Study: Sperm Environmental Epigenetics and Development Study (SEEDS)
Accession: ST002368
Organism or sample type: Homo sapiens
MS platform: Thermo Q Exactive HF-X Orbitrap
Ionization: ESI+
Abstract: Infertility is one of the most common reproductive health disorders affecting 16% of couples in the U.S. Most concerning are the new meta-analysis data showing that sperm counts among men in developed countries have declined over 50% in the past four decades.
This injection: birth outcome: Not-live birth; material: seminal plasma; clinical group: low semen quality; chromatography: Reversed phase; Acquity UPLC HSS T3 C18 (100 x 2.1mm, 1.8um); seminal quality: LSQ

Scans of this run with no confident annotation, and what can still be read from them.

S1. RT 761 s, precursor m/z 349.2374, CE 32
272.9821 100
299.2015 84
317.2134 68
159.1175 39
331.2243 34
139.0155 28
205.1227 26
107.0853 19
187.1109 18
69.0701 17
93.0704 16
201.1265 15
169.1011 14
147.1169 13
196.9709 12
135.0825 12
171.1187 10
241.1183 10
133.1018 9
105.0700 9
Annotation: Peaks explained: 299.2015 C20H27O2+, 159.1175 C12H15+. Ion formula probably C21H33O4+. The spectrum may be mixed.

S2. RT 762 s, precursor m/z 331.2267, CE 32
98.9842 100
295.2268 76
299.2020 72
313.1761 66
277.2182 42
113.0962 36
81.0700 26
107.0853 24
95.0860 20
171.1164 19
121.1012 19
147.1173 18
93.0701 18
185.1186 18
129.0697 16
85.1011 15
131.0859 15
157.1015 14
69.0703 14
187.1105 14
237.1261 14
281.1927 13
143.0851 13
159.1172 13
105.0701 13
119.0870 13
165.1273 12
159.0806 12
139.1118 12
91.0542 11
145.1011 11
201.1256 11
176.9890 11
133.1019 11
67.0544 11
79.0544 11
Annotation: Assigned ions: 113.0962 C7H13O+, 107.0853 C8H11+, 95.0860 C7H11+, 81.0700 C6H9+. Ion formula C21H31O3+; adduct and structure open. The spectrum may be mixed.

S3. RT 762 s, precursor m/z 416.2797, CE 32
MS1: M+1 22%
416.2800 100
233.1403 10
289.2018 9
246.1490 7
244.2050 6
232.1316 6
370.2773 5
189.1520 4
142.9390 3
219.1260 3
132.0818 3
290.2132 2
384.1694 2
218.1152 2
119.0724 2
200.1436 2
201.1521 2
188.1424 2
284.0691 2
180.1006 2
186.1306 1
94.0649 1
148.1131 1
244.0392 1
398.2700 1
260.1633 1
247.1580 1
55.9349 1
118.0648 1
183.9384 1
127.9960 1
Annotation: Precursor loses H2O to 398.2700. Ion formula probably C25H38NO4+. A better scan would help confirm this.

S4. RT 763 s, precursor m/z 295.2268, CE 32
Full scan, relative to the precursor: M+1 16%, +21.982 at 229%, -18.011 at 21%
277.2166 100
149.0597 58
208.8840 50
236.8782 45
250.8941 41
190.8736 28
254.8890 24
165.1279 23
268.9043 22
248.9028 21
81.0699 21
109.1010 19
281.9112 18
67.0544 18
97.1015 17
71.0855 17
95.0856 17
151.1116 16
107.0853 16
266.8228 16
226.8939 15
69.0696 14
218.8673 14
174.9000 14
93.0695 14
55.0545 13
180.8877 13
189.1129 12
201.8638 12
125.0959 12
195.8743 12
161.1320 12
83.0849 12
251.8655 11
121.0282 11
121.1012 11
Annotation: Precursor loses H2O to 277.2166. Low-mass fragments fit 165.1279 C11H17O+, 109.1010 C8H13+, 97.1015 C7H13+, 81.0699 C6H9+, 67.0544 C5H7+.

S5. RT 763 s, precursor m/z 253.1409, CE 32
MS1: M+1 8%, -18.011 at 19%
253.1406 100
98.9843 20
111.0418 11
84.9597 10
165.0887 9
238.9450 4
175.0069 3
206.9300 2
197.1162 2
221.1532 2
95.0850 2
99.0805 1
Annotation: Low-mass fragments fit 99.0805 C6H11O+, 95.0850 C7H11+.

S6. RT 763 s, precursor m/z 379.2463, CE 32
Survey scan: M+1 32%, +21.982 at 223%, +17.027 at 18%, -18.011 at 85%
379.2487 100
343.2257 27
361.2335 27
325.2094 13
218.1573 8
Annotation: Precursor loses 2 H2O to 343.2257. Ion formula probably C22H35O5+. This ion alone may not settle the call.

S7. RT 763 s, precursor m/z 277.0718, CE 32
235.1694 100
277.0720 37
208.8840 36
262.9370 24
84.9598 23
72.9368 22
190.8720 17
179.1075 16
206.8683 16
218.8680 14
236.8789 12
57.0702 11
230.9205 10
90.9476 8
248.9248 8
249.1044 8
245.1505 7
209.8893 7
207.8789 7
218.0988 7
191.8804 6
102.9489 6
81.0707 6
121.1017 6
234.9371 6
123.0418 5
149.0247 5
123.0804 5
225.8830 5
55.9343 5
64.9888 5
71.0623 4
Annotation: Likely inorganic or metal-containing ion. The spectrum may be mixed.

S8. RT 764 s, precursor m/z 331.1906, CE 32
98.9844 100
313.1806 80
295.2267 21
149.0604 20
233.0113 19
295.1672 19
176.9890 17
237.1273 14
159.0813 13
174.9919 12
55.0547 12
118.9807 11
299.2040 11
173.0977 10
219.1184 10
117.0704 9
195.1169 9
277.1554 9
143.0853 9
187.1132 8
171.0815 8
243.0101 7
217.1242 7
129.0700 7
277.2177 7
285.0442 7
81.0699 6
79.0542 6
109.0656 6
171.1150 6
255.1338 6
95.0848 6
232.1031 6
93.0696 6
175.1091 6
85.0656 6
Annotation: Precursor loses H2O to 313.1806. Peaks explained: 313.1806 C20H25O3+, 237.1273 C17H17O+, 159.0813 C11H11O+, 149.0604 C9H9O2+, 117.0704 C9H9+, 55.0547 C4H7+. Ion formula C20H27O4+; adduct and structure open. The spectrum may be mixed.

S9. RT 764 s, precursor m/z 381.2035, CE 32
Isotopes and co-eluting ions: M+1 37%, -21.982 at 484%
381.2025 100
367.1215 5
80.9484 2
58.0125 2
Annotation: Ion formula C22H30NaO4+; adduct and structure open. This ion alone may not settle the call.

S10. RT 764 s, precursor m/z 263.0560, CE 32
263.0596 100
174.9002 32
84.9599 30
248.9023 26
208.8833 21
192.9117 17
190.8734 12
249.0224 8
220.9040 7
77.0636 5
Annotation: Likely inorganic or metal-containing ion. The spectrum may be mixed.

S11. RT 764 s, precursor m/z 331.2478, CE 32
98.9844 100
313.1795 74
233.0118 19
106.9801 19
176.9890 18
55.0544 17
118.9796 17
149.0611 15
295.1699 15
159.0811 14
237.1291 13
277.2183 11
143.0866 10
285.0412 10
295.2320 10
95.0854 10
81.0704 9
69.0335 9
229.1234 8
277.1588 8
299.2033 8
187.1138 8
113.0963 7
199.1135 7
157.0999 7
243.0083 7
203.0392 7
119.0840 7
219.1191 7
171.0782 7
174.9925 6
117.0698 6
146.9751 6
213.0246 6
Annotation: Ion formula C18H35O5+; adduct and structure open. A better scan would help confirm this. Some main peaks are unassigned, so the spectrum may be mixed.

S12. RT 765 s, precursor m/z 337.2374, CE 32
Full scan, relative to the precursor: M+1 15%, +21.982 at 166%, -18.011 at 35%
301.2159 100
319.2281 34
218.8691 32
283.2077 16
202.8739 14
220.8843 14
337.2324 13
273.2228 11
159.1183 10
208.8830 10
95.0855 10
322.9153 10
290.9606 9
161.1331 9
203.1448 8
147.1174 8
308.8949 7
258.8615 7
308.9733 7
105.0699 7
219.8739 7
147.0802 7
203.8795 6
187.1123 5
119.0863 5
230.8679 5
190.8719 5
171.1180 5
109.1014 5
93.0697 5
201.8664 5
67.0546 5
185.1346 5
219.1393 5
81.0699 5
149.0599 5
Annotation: Precursor loses H2O to 319.2281, 2 H2O to 301.2159. Fragments: 319.2281 C20H31O3+, 301.2159 C20H29O2+, 161.1331 C12H17+, 95.0855 C7H11+. Likely formula C20H32O4 ([M+H]+, ion C20H33O4+).
Candidates for C20H32O4 [M+H]+, with the chance of each: Prostaglandin A1, CCCCCC(O)C=CC1C=CC(=O)C1CCCCCCC(=O)O, p=15%; Bicyclo Prostaglandin E1, CCCCC1C(=O)CCC2C(CCCCCCC(=O)O)C(=O)CC12, p=15%; none of these, p=70%

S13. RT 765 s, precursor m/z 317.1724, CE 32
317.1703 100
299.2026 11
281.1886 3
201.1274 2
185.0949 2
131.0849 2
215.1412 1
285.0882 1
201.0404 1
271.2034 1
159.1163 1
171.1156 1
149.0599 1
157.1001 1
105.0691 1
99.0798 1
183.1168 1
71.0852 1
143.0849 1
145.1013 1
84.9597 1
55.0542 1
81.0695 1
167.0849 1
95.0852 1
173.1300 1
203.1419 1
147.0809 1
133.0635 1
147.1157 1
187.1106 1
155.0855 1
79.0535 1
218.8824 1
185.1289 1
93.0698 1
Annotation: Low-mass fragments fit 145.1013 C11H13+, 95.0852 C7H11+, 81.0695 C6H9+, 71.0852 C5H11+, 55.0542 C4H7+. The spectrum may be mixed.

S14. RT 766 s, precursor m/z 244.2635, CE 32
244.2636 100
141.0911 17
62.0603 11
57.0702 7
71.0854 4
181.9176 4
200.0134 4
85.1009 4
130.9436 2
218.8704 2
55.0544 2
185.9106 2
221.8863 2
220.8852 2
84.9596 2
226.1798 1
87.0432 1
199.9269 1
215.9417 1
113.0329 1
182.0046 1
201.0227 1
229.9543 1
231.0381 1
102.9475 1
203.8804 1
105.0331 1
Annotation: Fragment formulas: 62.0603 C2H8NO+, 57.0702 C4H9+. Ion formula probably C15H34NO+. The spectrum may be mixed.

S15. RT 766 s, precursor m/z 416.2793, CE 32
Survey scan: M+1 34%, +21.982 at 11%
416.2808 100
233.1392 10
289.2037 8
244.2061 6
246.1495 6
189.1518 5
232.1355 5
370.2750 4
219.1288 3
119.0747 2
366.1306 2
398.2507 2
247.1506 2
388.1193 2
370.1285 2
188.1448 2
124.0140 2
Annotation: Precursor loses CH2O2 to 370.2750. Ion formula probably C25H38NO4+. A better scan would help confirm this.

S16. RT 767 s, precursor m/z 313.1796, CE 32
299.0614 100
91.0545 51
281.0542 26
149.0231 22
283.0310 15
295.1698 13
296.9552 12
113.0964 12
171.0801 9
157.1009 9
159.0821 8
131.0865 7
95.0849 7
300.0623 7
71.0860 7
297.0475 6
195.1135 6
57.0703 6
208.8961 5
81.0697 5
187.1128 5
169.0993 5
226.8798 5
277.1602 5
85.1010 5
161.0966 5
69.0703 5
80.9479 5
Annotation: Low-mass fragments fit 157.1009 C12H13+, 113.0964 C7H13O+, 91.0545 C7H7+, 71.0860 C5H11+, 57.0703 C4H9+. The spectrum may be mixed.
